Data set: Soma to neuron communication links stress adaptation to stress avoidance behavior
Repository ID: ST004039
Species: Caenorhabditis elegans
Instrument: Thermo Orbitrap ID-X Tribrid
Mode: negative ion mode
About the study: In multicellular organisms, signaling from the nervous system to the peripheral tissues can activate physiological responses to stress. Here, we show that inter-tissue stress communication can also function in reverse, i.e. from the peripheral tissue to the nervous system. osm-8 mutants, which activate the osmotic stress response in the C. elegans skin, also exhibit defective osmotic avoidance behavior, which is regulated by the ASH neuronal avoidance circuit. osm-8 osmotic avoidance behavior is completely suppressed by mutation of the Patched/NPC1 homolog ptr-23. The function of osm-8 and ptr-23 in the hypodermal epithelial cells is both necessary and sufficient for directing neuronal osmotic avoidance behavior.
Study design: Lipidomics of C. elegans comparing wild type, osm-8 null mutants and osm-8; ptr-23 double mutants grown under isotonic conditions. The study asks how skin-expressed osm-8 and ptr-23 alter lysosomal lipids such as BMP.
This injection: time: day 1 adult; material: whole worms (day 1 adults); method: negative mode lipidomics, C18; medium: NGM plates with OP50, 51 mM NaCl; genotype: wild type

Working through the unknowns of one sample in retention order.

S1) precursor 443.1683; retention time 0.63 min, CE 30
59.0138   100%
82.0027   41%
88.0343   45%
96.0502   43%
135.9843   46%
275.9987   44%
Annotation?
Ion formula probably C18H32ClO10-. Another ion of the same compound would help confirm this. Much of the strong signal is not assigned to this ion. The spectrum may be mixed.

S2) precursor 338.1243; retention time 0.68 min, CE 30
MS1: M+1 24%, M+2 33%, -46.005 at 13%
59.0139   100% C2H3O2-
61.9883   90%
79.0588   29%
116.0504   51% C8H6N-
278.1042   38% C14H16NO5- loss of C2H4O2
311.7437   37%
313.2470   33%
What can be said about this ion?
Ion formula probably C16H20NO7-. A better scan would help confirm this.

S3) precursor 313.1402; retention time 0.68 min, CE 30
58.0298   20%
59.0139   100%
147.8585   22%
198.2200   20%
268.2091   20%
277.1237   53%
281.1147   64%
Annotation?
Precursor loses CH4O to 281.1147. Formula: undetermined. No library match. The spectrum may be mixed.

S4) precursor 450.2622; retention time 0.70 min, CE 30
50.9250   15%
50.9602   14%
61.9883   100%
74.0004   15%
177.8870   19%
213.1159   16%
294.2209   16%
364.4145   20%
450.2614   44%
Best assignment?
Tentative formulas, best first: C21H41NO7P- (score 0.53, explains 47%). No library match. The spectrum may be mixed.

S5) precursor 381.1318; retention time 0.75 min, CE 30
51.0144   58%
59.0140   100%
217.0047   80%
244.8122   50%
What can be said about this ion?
The ion is C16H26ClO8-. Another ion of the same compound would help confirm this. Much of the strong signal is not assigned to this ion.

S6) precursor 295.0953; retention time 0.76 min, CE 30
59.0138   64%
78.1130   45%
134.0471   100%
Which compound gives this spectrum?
Ion formula probably C12H20ClO6-. Another ion of the same compound would help confirm this. The spectrum may be mixed.

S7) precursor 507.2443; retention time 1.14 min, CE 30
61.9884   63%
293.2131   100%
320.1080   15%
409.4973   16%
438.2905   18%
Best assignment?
Ion formula probably C23H39O12-. Another ion of the same compound would help confirm this. Much of the strong signal is not assigned to this ion. The spectrum may be mixed.

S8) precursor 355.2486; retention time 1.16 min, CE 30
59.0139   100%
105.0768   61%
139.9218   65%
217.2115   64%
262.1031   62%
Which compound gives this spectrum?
Ion formula probably C20H35O5-. The spectrum may be mixed.

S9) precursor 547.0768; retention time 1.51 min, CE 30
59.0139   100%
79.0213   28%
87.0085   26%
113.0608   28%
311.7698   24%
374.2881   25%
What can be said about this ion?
Formula: undetermined. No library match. The spectrum may be mixed.

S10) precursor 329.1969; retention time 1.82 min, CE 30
59.0140   100% C2H3O2-
59.9719   31%
72.0623   22%
87.0089   27% C3H3O3-
133.9442   22%
143.0715   55% C7H11O3-
What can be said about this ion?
Ion formula probably C17H29O6-. The spectrum may be mixed.

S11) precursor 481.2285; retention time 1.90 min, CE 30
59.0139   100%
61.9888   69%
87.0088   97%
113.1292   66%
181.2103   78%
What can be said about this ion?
Ion formula probably C21H37O12-. Another ion of the same compound would help confirm this. Much of the strong signal is not assigned to this ion. The spectrum may be mixed.

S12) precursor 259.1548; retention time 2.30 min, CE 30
59.0137   91% C2H3O2-
87.0087   100% C3H3O3-
88.9461   17%
145.0832   17%
259.1560   57% C13H23O5- precursor
Best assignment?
C13H23O5-; most likely C13H24O5 as [M-H]-. No structure assigned. The spectrum may be mixed.

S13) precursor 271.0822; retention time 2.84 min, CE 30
59.0141   100% C2H3O2-
87.0086   93% C3H3O3-
94.8866   55%
183.1024   78% C10H15O3- loss of C2O4
225.2233   68%
What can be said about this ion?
Ion formula probably C12H15O7-. The spectrum may be mixed.

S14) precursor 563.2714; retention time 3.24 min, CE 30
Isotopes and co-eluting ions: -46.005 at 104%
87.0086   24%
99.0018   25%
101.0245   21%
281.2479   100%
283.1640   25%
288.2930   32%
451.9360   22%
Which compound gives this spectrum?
Formula: undetermined. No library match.

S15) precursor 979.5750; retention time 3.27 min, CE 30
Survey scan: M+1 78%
115.0629   17%
150.9536   18%
255.2336   46% C16H31O2-
281.2484   100% C18H33O2-
452.2720   22%
578.9550   21%
Which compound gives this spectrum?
Ion formula probably C46H90N2NaO14P2-. Another ion of the same compound would help confirm this.

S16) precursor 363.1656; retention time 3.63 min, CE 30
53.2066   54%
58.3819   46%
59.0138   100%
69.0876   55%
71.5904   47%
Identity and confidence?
The ion is C16H27O9-. Another ion of the same compound would help confirm this. Much of the strong signal is not assigned to this ion.
